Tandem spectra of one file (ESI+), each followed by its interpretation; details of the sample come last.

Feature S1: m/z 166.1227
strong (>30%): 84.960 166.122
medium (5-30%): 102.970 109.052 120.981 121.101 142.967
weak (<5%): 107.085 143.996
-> Ion formula probably C10H16NO+. tR 2.6 min.

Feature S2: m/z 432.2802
strong (>30%): 89.060 [C4H9O2+ (*CCOCCO)] 133.086 [C6H13O3+ (*CCOCCOCCO)]
medium (5-30%): 177.112 [C8H17O4+ (*CCOCCOCCOCCO)] 415.253 [C18H39O10+ (loss of NH3)]
weak (<5%): 87.044 [C4H7O2+] 90.063 107.070 221.138
-> [M+NH4]+ of C18H38O10, probably Nonaethylene glycol, OCCOCCOCCOCCOCCOCCOCCOCCOCCO. Likely class: Organooxygen compounds. tR 2.6 min.
Candidates for C18H38O10 [M+NH4]+, with the chance of each: 88% Nonaethylene glycol, OCCOCCOCCOCCOCCOCCOCCOCCOCCO; 12% something else

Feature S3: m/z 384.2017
strong (>30%): 220.133 [C13H18NO2+] 384.202 [precursor]
medium (5-30%): 192.138 [C12H18NO+]
weak (<5%): 122.060 [C7H8NO+]
-> Ion formula probably C19H30NO7+. A better scan would help confirm this. tR 2.6 min.

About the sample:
Organism or sample type: Homo sapiens
Acquired on: Q Exactive
Sample metadata: material: blood plasma; method: C18 positive mode Q Exactive; time: Visit1; sampling clock time: 17:20; clinical group: sleep deprivation; extract: methanol-water (4:1)
Data set: ONR Primary - Human-Plasma
